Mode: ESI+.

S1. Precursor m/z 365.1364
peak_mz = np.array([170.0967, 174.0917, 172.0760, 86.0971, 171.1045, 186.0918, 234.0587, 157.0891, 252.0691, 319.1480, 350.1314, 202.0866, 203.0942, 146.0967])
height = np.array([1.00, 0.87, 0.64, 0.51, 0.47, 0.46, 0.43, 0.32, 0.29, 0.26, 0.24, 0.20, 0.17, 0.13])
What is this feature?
Reads as calcium adduct ion (CaC17H27NO3S+). (p = 0.52). Observed at 23.9 min.

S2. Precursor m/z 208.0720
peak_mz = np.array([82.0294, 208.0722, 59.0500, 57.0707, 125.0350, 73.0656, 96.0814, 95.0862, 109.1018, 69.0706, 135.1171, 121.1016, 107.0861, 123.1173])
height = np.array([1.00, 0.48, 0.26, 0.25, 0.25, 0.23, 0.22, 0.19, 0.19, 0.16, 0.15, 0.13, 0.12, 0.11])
ann = ["C4H4NO+ (loss of C5H6N2O2)", "C9H10N3O3+ (precursor)", "C3H7O+ (loss of C6H3N3O2)", "", "C5H5N2O2+ (loss of C4H5NO)", "", "C6H10N+ (loss of C3N2O3)", "", "", "", "", "", "", ""]
Identity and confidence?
Ion C9H10N3O3+, likely [M+H]+ of C9H9N3O3; structure open. (p = 0.82). Observed at 23.9 min.

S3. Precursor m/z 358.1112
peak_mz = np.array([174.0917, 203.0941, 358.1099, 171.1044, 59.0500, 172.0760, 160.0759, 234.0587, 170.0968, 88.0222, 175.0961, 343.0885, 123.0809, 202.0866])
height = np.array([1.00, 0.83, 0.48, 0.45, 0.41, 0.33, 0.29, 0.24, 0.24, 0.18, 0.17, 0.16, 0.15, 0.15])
ann = ["", "C12H13NO2+•", "C19H20NO4S+ (precursor)", "", "C3H7O+", "C11H10NO+ (loss of C8H10O3S)", "C10H10NO+ (loss of C9H10O3S)", "C12H12NO2S+ (loss of C7H8O2)", "", "C3H6NS+", "", "C18H17NO4S+•", "C8H11O+", "C12H12NO2+ (loss of C7H8O2S)"]
Identity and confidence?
Ion formula probably C19H20NO4S+. (p = 0.57). Observed at 23.9 min.
Chance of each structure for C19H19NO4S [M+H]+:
  13% COc1ccc2c(c1)c(CCC=O)cn2S(=O)(=O)c1ccc(C)cc1
  7% COc1ccc2c(c(C)cn2S(=O)(=O)c2ccc(C)cc2)c1CC=O
  80% other

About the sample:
Source given for the study: environmental samples
Sample: method: amino acid targeted analysis; material: fracking fluid
Title: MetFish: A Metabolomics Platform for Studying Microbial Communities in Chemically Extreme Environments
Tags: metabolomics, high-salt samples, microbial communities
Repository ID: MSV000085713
